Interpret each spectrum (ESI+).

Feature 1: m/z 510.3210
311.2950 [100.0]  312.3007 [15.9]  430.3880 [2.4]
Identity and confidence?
Tentative composition C24H49NO8P+. This scan alone may not settle the call. (p = 0.74). It comes off at 10.6 min.

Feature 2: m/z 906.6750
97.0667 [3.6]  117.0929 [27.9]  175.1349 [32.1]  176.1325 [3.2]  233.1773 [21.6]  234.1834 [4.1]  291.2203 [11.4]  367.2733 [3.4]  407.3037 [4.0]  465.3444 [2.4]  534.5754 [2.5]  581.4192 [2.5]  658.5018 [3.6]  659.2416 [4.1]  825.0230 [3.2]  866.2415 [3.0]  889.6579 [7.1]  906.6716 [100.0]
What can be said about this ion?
Tentative composition C45H96NO16+. (p = 0.74). It comes off at 10.7 min.

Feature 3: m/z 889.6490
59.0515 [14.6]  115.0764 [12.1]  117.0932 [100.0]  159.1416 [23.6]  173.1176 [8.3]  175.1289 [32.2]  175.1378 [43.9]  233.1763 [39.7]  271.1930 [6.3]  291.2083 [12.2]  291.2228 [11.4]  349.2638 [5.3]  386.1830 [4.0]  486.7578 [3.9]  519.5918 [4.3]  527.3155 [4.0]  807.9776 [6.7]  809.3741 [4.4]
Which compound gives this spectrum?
Fragments: 291.2083 C22H27+, 271.1930 C15H27O4+, 233.1763 C12H25O4+, 173.1176 C9H17O3+, 115.0764 C6H11O2+. Tentative composition C45H93O16+. Much of the strong signal is not assigned to this ion. It comes off at 10.8 min.

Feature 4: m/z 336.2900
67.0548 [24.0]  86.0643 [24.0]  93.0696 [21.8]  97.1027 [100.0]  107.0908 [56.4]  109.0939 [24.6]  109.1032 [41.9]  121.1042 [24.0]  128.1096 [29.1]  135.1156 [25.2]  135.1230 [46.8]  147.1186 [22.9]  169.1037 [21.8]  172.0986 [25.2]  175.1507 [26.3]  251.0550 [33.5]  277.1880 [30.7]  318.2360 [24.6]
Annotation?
Fragment formulas: 135.1156 C10H15+, 97.1027 C7H13+, 67.0548 C5H7+. Tentative composition C21H38NO2+. It comes off at 11.3 min.

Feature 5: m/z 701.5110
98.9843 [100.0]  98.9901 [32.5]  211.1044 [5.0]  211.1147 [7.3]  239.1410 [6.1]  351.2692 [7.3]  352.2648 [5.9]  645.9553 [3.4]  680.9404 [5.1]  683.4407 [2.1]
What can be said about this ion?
Tentative composition C39H74O8P+. This ion alone may not settle the call. (p = 0.67). It comes off at 11.6 min.

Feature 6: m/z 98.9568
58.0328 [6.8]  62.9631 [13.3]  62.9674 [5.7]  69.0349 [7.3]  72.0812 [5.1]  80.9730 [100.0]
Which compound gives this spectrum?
Likely inorganic or metal-containing ion. (p = 0.80). It comes off at 11.6 min.

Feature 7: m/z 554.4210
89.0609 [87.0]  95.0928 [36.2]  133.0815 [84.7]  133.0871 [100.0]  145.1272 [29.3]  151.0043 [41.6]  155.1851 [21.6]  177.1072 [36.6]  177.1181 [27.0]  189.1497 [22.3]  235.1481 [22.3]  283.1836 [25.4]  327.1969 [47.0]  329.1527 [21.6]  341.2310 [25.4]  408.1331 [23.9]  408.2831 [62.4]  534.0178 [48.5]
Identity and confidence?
Fragments: 327.1969 C21H27O3+, 189.1497 C10H21O3+. Tentative composition C35H56NO4+. It comes off at 12.0 min.

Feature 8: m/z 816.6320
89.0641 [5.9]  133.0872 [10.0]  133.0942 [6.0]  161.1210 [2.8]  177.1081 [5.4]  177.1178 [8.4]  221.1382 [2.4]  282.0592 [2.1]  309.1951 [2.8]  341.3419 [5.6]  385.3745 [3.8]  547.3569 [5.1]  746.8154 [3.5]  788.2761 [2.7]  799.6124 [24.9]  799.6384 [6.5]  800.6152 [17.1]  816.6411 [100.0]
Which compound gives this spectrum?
Tentative composition C42H90NO13+. This scan alone may not settle the call. (p = 0.71). It comes off at 13.0 min.

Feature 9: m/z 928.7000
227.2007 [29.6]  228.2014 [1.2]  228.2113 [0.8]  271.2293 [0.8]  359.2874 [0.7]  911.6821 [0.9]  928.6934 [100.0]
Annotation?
Likely formula C48H94O15 ([M+NH4]+, ion C48H98NO15+). (p = 0.71). It comes off at 13.4 min.
Ranked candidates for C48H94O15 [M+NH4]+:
0.41 CCCCCCCCCCCC(=O)OCCOCCOCCOCCOCCOCCOCCOCCOCCOCCOCCOCCOC(=O)CCCCCCCCCCC
0.59 something else

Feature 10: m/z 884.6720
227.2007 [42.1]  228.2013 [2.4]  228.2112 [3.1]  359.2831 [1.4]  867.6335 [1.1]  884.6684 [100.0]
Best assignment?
[M+NH4]+ of C46H90O14; probably CCCCCCCCCCCC(=O)OCCOCCOCCOCCOCCOCCOCCOCCOCCOCCOCCOC(=O)CCCCCCCCCCC or a near isomer. Class: Glycerolipids. (p = 0.78). It comes off at 13.4 min.
Ranked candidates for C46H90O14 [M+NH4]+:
0.78 CCCCCCCCCCCC(=O)OCCOCCOCCOCCOCCOCCOCCOCCOCCOCCOCCOC(=O)CCCCCCCCCCC
0.22 something else

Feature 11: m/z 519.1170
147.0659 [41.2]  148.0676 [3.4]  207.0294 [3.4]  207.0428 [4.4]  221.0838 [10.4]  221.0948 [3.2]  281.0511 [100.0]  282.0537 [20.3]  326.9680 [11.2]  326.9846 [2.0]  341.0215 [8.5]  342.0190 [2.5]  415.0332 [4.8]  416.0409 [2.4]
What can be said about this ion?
Likely siloxane background ion. (p = 0.95). It comes off at 14.6 min.

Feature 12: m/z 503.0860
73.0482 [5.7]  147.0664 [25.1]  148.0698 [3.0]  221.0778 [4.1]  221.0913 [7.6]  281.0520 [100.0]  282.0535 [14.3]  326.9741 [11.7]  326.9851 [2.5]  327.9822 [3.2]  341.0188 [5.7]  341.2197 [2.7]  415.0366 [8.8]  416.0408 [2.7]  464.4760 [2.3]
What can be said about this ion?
Likely siloxane background ion. (p = 0.95). It comes off at 14.6 min.

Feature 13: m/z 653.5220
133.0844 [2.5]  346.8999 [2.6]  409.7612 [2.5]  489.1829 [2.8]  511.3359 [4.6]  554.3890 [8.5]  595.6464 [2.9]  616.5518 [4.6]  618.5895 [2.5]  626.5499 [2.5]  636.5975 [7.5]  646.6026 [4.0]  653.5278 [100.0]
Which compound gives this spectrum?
Likely inorganic or metal-containing ion. (p = 0.65). It comes off at 15.2 min.

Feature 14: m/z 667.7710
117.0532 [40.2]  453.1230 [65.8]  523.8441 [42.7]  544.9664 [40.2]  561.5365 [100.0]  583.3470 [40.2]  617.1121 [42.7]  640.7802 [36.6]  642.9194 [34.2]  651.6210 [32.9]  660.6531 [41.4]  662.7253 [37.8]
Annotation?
Likely inorganic or metal-containing ion. (p = 0.65). It comes off at 15.7 min.

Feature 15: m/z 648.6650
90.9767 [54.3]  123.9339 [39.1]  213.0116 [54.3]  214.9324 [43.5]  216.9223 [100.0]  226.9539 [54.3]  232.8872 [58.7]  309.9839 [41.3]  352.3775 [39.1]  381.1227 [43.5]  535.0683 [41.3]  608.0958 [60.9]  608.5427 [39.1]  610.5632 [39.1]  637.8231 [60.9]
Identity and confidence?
Likely inorganic or metal-containing ion. (p = 0.65). It comes off at 16.5 min.

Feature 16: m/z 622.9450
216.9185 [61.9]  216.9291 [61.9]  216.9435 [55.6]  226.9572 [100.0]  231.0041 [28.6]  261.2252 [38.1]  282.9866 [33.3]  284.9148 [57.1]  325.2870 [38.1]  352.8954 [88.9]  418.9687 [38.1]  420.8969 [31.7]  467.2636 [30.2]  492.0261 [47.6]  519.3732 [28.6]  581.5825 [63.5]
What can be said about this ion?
Likely inorganic or metal-containing ion. (p = 0.65). It comes off at 16.5 min.

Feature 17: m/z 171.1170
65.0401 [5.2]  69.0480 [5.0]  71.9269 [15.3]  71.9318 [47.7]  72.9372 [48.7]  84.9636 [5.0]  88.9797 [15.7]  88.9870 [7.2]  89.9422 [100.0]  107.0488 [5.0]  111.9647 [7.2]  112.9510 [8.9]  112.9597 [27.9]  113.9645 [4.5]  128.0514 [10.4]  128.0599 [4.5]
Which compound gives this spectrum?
Likely inorganic or metal-containing ion. (p = 0.80). It comes off at 17.0 min.

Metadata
Source given for the study: cover crops
Preparation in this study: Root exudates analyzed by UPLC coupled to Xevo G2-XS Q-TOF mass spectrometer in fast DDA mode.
Sample metadata: material: root exudate
Study: CoverCrop RootExudates LCMS/MS DDA
